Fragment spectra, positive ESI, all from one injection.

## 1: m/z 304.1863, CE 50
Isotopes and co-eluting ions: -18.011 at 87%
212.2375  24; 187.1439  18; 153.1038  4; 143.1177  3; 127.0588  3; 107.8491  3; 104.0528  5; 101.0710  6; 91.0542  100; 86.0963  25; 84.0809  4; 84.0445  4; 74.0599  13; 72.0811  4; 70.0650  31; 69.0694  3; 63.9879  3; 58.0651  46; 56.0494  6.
[M+H]+ of C13H25N3O5; a weak lead is Thr-Ile-Ala, CCC(C)C(NC(=O)C(N)C(C)O)C(=O)NC(C)C(=O)O or something close to it. Estimated probability 0.59. tR 6.8 min.
Possible structures for C13H25N3O5 [M+H]+ (probability): Thr-Ile-Ala, CCC(C)C(NC(=O)C(N)C(C)O)C(=O)NC(C)C(=O)O: 59%; Thr-Leu-Ala, CC(C)CC(NC(=O)C(N)C(C)O)C(=O)NC(C)C(=O)O: 4%; Thr-Ala-Ile, CCC(C)C(NC(=O)C(C)NC(=O)C(N)C(C)O)C(=O)O: 3%; not listed: 34%
Fragment ions: 187.1439: C9H19N2O2+; 101.0710: C4H9N2O+; 91.0542: C7H7+; 86.0963: C5H12N+; 84.0809: C5H10N+; 74.0599: C3H8NO+; 72.0811: C4H10N+; 70.0650: C4H8N+; 58.0651: C3H8N+; 56.0494: C3H6N+

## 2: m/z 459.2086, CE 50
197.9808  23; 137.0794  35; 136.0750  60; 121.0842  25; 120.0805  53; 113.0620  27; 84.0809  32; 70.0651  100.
Small ions: 120.0805 C8H10N+, 84.0809 C5H10N+, 70.0651 C4H8N+. Possible markers: 120.0805 (phenylalanine immonium), 84.0809 (lysine or pipecolate immonium), 70.0651 (proline immonium). tR 6.8 min.

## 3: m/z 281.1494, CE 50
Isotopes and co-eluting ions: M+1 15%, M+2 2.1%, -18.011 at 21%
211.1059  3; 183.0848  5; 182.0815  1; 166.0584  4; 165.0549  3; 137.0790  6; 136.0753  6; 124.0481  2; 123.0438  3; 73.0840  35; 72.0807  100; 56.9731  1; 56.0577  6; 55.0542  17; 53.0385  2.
[M+H]+ of C14H20N2O4; probably Val-Tyr, CC(C)C(N)C(=O)NC(Cc1ccc(O)cc1)C(=O)O or a near isomer. Class: Carboxylic acids and derivatives. Estimated probability 0.72. tR 6.8 min.
Possible structures for C14H20N2O4 [M+H]+ (probability): Val-Tyr, CC(C)C(N)C(=O)NC(Cc1ccc(O)cc1)C(=O)O: 72%; not listed: 28%
Fragment ions: 136.0753: C8H10NO+; 72.0807: C4H10N+; 55.0542: C4H7+

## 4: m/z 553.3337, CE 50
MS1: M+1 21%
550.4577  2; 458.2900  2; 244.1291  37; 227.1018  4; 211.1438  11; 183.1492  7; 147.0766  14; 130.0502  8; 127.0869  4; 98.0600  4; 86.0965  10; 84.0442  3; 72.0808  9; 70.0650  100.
[M+H]+ of C26H44N6O7; a weak lead is CC(C)CC(N)C(=O)N1CCCC1C(=O)NC(C(=O)N1CCCC1C(=O)NC(CCC(N)=O)C(=O)O)C(C)C or something close to it. Estimated probability 0.53. tR 6.8 min.
Possible structures for C26H44N6O7 [M+H]+ (probability): CC(C)CC(N)C(=O)N1CCCC1C(=O)NC(C(=O)N1CCCC1C(=O)NC(CCC(N)=O)C(=O)O)C(C)C: 53%; not listed: 47%
Fragment ions: 244.1291: C10H18N3O4+; 227.1018: C10H15N2O4+; 211.1438: C11H19N2O2+; 183.1492: C10H19N2O+; 147.0766: C5H11N2O3+; 130.0502: C5H8NO3+; 98.0600: C5H8NO+; 86.0965: C5H12N+; 72.0808: C4H10N+; 70.0650: C4H8N+

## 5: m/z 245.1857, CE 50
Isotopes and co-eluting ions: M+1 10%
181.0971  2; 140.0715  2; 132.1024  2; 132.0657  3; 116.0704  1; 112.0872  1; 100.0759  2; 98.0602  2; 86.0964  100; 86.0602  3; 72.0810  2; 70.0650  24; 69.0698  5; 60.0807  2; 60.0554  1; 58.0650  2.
[M+H]+ of C12H24N2O3; a weak lead is H-Leu-Ile-OH, CCC(C)C(NC(=O)C(N)CC(C)C)C(=O)O or something close to it. Class: Carboxylic acids and derivatives. Estimated probability 0.57. tR 6.8 min.
Fragment ions: 86.0964: C5H12N+; 70.0650: C4H8N+; 69.0698: C5H9+

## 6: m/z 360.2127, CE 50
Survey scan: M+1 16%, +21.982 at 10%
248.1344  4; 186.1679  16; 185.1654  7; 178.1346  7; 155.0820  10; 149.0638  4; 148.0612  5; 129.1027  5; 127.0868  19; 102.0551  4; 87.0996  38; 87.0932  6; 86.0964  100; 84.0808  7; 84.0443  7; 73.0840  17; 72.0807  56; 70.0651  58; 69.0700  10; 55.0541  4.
[M+H]+ of C16H29N3O6; a weak lead is Ile-Val-Glu, CCC(C)C(N)C(=O)NC(C(=O)NC(CCC(=O)O)C(=O)O)C(C)C or something close to it. Estimated probability 0.51. tR 6.8 min.
Possible structures for C16H29N3O6 [M+H]+ (probability): Ile-Val-Glu, CCC(C)C(N)C(=O)NC(C(=O)NC(CCC(=O)O)C(=O)O)C(C)C: 6%; Leu-Val-Glu, CC(C)CC(N)C(=O)NC(C(=O)NC(CCC(=O)O)C(=O)O)C(C)C: 6%; Val-Ile-Glu, CCC(C)C(NC(=O)C(N)C(C)C)C(=O)NC(CCC(=O)O)C(=O)O: 5%; not listed: 83%
Fragment ions: 185.1654: C10H21N2O+; 178.1346: C10H16N3+; 155.0820: C7H11N2O2+; 148.0612: C5H10NO4+; 129.1027: C6H13N2O+; 127.0868: C6H11N2O+; 86.0964: C5H12N+; 84.0808: C5H10N+; 84.0443: C4H6NO+; 72.0807: C4H10N+; 70.0651: C4H8N+; 69.0700: C5H9+

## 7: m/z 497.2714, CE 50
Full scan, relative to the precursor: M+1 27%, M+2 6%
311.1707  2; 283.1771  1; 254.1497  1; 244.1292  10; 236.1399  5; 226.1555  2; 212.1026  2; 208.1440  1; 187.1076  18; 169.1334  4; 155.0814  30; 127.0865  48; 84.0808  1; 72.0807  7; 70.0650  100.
[M+H]+ of C22H36N6O7; a weak lead is CC(NC(=O)C1CCCN1C(=O)CNC(=O)C(NC(=O)C1CCCN1C(=O)CN)C(C)C)C(=O)O or something close to it. Class: Polypeptides. Estimated probability 0.55. tR 6.8 min.
Possible structures for C22H36N6O7 [M+H]+ (probability): CC(NC(=O)C1CCCN1C(=O)CNC(=O)C(NC(=O)C1CCCN1C(=O)CN)C(C)C)C(=O)O: 55%; not listed: 45%
Fragment ions: 244.1292: C10H18N3O4+; 236.1399: C12H18N3O2+; 187.1076: C8H15N2O3+; 169.1334: C9H17N2O+; 155.0814: C7H11N2O2+; 127.0865: C6H11N2O+; 72.0807: C4H10N+; 70.0650: C4H8N+

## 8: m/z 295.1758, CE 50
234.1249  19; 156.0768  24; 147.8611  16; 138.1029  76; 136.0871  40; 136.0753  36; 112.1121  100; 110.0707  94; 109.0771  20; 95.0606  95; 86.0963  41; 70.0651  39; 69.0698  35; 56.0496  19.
Likely formula C14H22N4O3 ([M+H]+, ion C14H23N4O3+). Estimated probability 0.79. tR 6.8 min.
Fragment ions: 156.0768: C6H10N3O2+; 138.1029: C7H12N3+; 136.0871: C7H10N3+; 136.0753: C8H10NO+; 112.1121: C7H14N+; 110.0707: C5H8N3+; 95.0606: C5H7N2+; 86.0963: C5H12N+; 70.0651: C4H8N+; 69.0698: C5H9+; 56.0496: C3H6N+

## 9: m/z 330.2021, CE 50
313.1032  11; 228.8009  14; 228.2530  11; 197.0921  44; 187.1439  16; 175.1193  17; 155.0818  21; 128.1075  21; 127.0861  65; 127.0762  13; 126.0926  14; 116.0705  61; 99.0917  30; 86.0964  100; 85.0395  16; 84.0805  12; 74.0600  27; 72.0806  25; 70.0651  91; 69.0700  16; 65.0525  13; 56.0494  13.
[M+H]+ of C15H27N3O5; a weak lead is Ile-Thr-Pro, CCC(C)C(N)C(=O)NC(C(=O)N1CCCC1C(=O)O)C(C)O or something close to it. Class: Carboxylic acids and derivatives. Estimated probability 0.52. tR 6.8 min.
Possible structures for C15H27N3O5 [M+H]+ (probability): Ile-Thr-Pro, CCC(C)C(N)C(=O)NC(C(=O)N1CCCC1C(=O)O)C(C)O: 15%; Leu-Thr-Pro, CC(C)CC(N)C(=O)NC(C(=O)N1CCCC1C(=O)O)C(C)O: 5%; not listed: 80%
Fragment ions: 197.0921: C9H13N2O3+; 187.1439: C9H19N2O2+; 155.0818: C7H11N2O2+; 128.1075: C7H14NO+; 127.0861: C6H11N2O+; 127.0762: C7H11O2+; 116.0705: C5H10NO2+; 99.0917: C5H11N2+; 86.0964: C5H12N+; 85.0395: C3H5N2O+; 84.0805: C5H10N+; 74.0600: C3H8NO+; 72.0806: C4H10N+; 70.0651: C4H8N+; 69.0700: C5H9+; 56.0494: C3H6N+

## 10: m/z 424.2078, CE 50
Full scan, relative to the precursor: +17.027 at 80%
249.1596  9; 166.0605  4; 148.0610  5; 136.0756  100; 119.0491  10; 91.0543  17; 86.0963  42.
[M+H]+ of C20H29N3O7; a weak lead is Tyr-Ile-Glu, CCC(C)C(NC(=O)C(N)Cc1ccc(O)cc1)C(=O)NC(CCC(=O)O)C(=O)O or something close to it. Class: Polypeptides. Estimated probability 0.53. tR 6.8 min.
Possible structures for C20H29N3O7 [M+H]+ (probability): Tyr-Leu-Glu, CC(C)CC(NC(=O)C(N)Cc1ccc(O)cc1)C(=O)NC(CCC(=O)O)C(=O)O: 30%; Tyr-Ile-Glu, CCC(C)C(NC(=O)C(N)Cc1ccc(O)cc1)C(=O)NC(CCC(=O)O)C(=O)O: 5%; Tyr-Glu-Leu, CC(C)CC(NC(=O)C(CCC(=O)O)NC(=O)C(N)Cc1ccc(O)cc1)C(=O)O: 3%; not listed: 62%
Fragment ions: 249.1596: C14H21N2O2+; 166.0605: C7H8N3O2+; 148.0610: C5H10NO4+; 136.0756: C8H10NO+; 119.0491: C8H7O+; 91.0543: C7H7+; 86.0963: C5H12N+

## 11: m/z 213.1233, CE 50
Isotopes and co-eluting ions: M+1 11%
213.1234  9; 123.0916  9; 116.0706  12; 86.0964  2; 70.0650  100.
[M+H]+ of C10H16N2O3; a weak lead is Pro-Pro, O=C(O)C1CCCN1C(=O)C1CCCN1 or something close to it. Class: Carboxylic acids and derivatives. Estimated probability 0.58. tR 6.8 min.
Possible structures for C10H16N2O3 [M+H]+ (probability): Pro-Pro, O=C(O)C1CCCN1C(=O)C1CCCN1: 58%; not listed: 42%
Fragment ions: 213.1234: precursor; 123.0916: C7H11N2+ (C3H6O3 lost); 116.0706: C5H10NO2+ (C5H7NO lost); 70.0650: C4H8N+

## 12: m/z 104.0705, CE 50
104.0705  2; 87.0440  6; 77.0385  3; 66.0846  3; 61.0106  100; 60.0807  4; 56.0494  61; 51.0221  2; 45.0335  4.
Composition C4H10NO2+; not identified further. A better scan would help confirm this. Some main peaks are unassigned, so the spectrum may be mixed. tR 6.8 min.

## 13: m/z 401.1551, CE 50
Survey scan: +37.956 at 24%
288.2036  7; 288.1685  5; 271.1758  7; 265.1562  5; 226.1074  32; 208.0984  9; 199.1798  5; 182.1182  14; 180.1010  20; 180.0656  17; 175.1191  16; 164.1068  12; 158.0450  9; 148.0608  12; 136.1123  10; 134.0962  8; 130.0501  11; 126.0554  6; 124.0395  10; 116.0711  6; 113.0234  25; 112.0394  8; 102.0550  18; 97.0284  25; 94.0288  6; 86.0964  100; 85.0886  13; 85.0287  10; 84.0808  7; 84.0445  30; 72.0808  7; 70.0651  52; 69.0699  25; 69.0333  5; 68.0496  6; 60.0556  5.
Best ion formula, uncertain: C17H25N2O9+. Estimated probability 0.59. tR 6.8 min.
Fragment ions: 226.1074: C11H16NO4+; 182.1182: C10H16NO2+; 180.1010: C10H14NO2+; 180.0656: C9H10NO3+; 164.1068: C10H14NO+; 158.0450: C6H8NO4+; 148.0608: C5H10NO4+; 136.1123: C9H14N+; 134.0962: C9H12N+; 130.0501: C5H8NO3+; 126.0554: C6H8NO2+; 124.0395: C6H6NO2+; 116.0711: C5H10NO2+; 113.0234: C5H5O3+; 112.0394: C5H6NO2+; 102.0550: C4H8NO2+; 97.0284: C5H5O2+; 94.0288: C5H4NO+; 86.0964: C5H12N+; 85.0287: C4H5O2+; 84.0808: C5H10N+; 84.0445: C4H6NO+; 72.0808: C4H10N+; 70.0651: C4H8N+; 69.0699: C5H9+; 69.0333: C4H5O+; 68.0496: C4H6N+

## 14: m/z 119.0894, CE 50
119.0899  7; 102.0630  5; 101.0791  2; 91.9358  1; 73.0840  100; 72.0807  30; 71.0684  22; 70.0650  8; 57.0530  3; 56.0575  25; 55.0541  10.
Composition C5H12NO2+; not identified further. The selected precursor is its M+1 isotope peak. tR 6.8 min.

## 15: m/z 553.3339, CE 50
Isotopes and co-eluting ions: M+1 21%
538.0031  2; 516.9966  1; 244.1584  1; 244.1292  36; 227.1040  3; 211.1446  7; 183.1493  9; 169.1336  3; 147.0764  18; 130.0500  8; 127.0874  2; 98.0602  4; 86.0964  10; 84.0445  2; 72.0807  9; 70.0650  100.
[M+H]+ of C26H44N6O7; a weak lead is CC(C)CC(N)C(=O)N1CCCC1C(=O)NC(C(=O)N1CCCC1C(=O)NC(CCC(N)=O)C(=O)O)C(C)C or something close to it. Estimated probability 0.54. tR 6.8 min.
Possible structures for C26H44N6O7 [M+H]+ (probability): CC(C)CC(N)C(=O)N1CCCC1C(=O)NC(C(=O)N1CCCC1C(=O)NC(CCC(N)=O)C(=O)O)C(C)C: 54%; not listed: 46%
Fragment ions: 244.1292: C10H18N3O4+; 211.1446: C11H19N2O2+; 183.1493: C10H19N2O+; 147.0764: C5H11N2O3+; 130.0500: C5H8NO3+; 98.0602: C5H8NO+; 86.0964: C5H12N+; 72.0807: C4H10N+; 70.0650: C4H8N+

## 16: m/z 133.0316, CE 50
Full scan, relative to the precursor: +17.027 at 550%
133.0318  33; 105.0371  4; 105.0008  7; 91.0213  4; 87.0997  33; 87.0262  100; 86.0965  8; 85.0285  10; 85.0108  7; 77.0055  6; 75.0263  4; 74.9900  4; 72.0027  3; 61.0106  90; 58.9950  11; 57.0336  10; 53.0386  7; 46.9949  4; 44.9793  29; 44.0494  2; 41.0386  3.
Likely formula C5H8O2S ([M+H]+, ion C5H9O2S+). Estimated probability 0.73. tR 6.8 min.
Possible structures for C5H8O2S [M+H]+ (probability): 3-methylsulfanyloxolan-2-one, CSC1CCOC1=O: 19%; not listed: 81%
Fragment ions: 133.0318: precursor; 105.0371: C4H9OS+ (CO lost); 105.0008: C3H5O2S+ (C2H4 lost); 91.0213: C3H7OS+ (C2H2O lost); 87.0262: C4H7S+ (CH2O2 lost); 85.0285: C4H5O2+ (CH4S lost); 85.0108: C4H5S+ (CH4O2 lost); 77.0055: C2H5OS+ (C3H4O lost); 74.9900: C2H3OS+ (C3H6O lost); 61.0106: C2H5S+ (C3H4O2 lost); 58.9950: C2H3S+ (C3H6O2 lost); 57.0336: C3H5O+ (C2H4OS lost); 53.0386: C4H5+ (CH4O2S lost); 46.9949: CH3S+ (C4H6O2 lost); 44.9793: CHS+ (C4H8O2 lost)

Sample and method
Organism or sample type: Escherichia coli
MS platform: Thermo Orbitrap Exploris 240
Dose: 4x MIC
Material: culture supernatant
Time: 2 h
Strain: clinical isolate
Dataset: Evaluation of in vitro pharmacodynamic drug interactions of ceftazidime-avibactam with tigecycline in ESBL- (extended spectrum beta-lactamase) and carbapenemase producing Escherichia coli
